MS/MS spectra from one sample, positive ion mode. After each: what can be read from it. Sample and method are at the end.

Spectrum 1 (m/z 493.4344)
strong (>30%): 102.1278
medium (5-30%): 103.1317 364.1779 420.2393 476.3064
By mass alone: 102.1278 C6H16N+. Formula candidates: C30H57N2O3+ (35% of fragment height). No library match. Observed at 3.9 min.

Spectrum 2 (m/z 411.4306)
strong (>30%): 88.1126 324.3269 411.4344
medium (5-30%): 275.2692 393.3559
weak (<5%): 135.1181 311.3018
C26H55N2O+; most likely C26H55N2O as [M]+. No structure assigned. Class: Fatty Acyls. Observed at 4.4 min.
Assigned peaks: 411.4344 = C26H55N2O+ precursor; 324.3269 = C21H42NO+; 88.1126 = C5H14N+
Possible structures for C26H55N2O [M]+ (probability): dimethyl-[3-(octadecanoylamino)propyl]-propylazanium, CCCCCCCCCCCCCCCCCC(=O)NCCC[N+](C)(C)CCC, p=0.36; diethyl-methyl-[3-(octadecanoylamino)propyl]azanium, CCCCCCCCCCCCCCCCCC(=O)NCCC[N+](C)(CC)CC, p=0.16; CCCCCCCCCCCCCCCCCC(=O)NC(CC)[N+](C)(C)CCC (in silico), p=0.04; something else, p=0.44

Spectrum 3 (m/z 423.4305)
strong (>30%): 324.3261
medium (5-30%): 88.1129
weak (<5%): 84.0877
Ion formula probably C27H55N2O+. Observed at 4.5 min.
Assigned peaks: 324.3261 = C21H42NO+; 88.1129 = C5H14N+
Possible structures for C27H54N2O [M+H]+ (probability): 1-(2,2,4,4,6-pentamethyl-1,3-diazinan-1-yl)octadecan-1-one, CCCCCCCCCCCCCCCCCC(=O)N1C(C)CC(C)(C)NC1(C)C, p=0.39; something else, p=0.61

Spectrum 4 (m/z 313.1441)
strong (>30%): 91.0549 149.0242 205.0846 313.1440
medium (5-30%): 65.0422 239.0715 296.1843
[M+H]+ of C19H20O4; probably Benzyl butyl phthalate, CCCCOC(=O)c1ccccc1C(=O)OCc1ccccc1 or a near isomer. Class: Benzene and substituted derivatives. Observed at 4.4 min.
Assigned peaks: 313.1440 = C19H21O4+ precursor; 239.0715 = C15H11O3+; 149.0242 = C8H5O3+; 91.0549 = C7H7+
Possible structures for C19H20O4 [M+H]+ (probability): Benzyl butyl phthalate, CCCCOC(=O)c1ccccc1C(=O)OCc1ccccc1, p=0.45; something else, p=0.55

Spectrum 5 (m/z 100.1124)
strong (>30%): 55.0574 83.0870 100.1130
Ion formula C6H14N+; adduct and structure open. Observed at 4.4 min.

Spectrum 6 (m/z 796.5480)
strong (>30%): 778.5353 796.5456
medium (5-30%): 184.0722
Ion formula probably C44H79NO9P+. Observed at 4.0 min.
Assigned peaks: 796.5456 = C44H79NO9P+ precursor; 778.5353 = C44H77NO8P+; 184.0722 = C9H12O4+•

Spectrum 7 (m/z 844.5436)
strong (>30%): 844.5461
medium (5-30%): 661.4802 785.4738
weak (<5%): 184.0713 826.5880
Probably PC 38:6;O, C46H80NO9P, as [M+Na]+. Observed at 4.3 min.
Assigned peaks: 844.5461 = C46H80NNaO9P+ precursor; 785.4738 = C43H71NaO9P+

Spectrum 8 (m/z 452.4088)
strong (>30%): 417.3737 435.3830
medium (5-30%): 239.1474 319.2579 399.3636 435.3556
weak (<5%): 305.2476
Neutral losses: NH3 to 435.3830, H2O + NH3 to 417.3737. Formula candidates: C28H54NO3+ (47% of fragment height). Under C28H54NO3+: peaks explained: 435.3830 C28H51O3+, 417.3737 C28H49O2+, 399.3636 C28H47O+. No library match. Observed at 4.0 min.

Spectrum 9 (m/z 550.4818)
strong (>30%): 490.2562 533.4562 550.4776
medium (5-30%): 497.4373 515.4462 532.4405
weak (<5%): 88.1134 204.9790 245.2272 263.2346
Neutral losses: NH3 to 533.4562, H2O + NH3 to 515.4462. Formula: undetermined. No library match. Observed at 3.9 min.

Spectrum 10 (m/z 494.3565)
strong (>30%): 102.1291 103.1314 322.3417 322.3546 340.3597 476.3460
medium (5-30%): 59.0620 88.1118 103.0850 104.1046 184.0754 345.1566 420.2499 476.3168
Neutral losses: H2O to 476.3460. By mass alone: 88.1118 C5H14N+. Formula: undetermined. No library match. Observed at 3.9 min.

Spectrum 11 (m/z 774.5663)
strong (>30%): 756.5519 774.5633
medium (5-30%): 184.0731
Probably PC 34:2;O, C42H80NO9P, as [M+H]+. Observed at 4.4 min.
Assigned peaks: 774.5633 = C42H81NO9P+ precursor; 756.5519 = C42H79NO8P+; 184.0731 = C5H15NO4P+

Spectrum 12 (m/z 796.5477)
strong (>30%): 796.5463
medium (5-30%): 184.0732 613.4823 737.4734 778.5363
Tentatively the lipid PC 34:2;O (C42H80NO9P, [M+Na]+). Another ion of the same compound would help confirm this. Observed at 4.4 min.
Assigned peaks: 796.5463 = C42H80NNaO9P+ precursor; 778.5363 = C42H78NNaO8P+; 737.4734 = C39H71NaO9P+

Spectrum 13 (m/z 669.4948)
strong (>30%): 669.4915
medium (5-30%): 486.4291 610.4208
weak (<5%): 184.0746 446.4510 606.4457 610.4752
C35H71N2NaO6P+; most likely C35H71N2O6P as [M+Na]+. No structure assigned. Class: Sphingolipids. Observed at 4.4 min.
Assigned peaks: 669.4915 = C35H71N2NaO6P+ precursor; 610.4208 = C32H62NNaO6P+

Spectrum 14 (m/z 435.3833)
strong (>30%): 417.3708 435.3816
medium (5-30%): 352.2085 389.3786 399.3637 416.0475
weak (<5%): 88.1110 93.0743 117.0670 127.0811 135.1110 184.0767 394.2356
Neutral losses: 2 H2O to 399.3637, CH2O2 to 389.3786. Formula: undetermined. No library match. Observed at 3.9 min.

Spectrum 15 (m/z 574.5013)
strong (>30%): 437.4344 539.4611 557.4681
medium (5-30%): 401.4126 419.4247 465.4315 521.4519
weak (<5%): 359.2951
C33H68NO6+; most likely C33H64O6 as [M+NH4]+. No structure assigned. Observed at 4.2 min.

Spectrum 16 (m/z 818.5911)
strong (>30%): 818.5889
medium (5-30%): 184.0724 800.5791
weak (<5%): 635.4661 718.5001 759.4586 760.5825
C44H85NO10P+; most likely C44H84NO10P as [M+H]+. No structure assigned. Class: Glycerophospholipids. This scan alone may not settle the call. Observed at 4.4 min.
Assigned peaks: 818.5889 = C44H85NO10P+ precursor; 800.5791 = C44H83NO9P+; 760.5825 = C42H83NO8P+; 718.5001 = C38H73NO9P+; 635.4661 = C34H68O8P+; 184.0724 = C9H12O4+•

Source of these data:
Run type: pooled QC
Dataset: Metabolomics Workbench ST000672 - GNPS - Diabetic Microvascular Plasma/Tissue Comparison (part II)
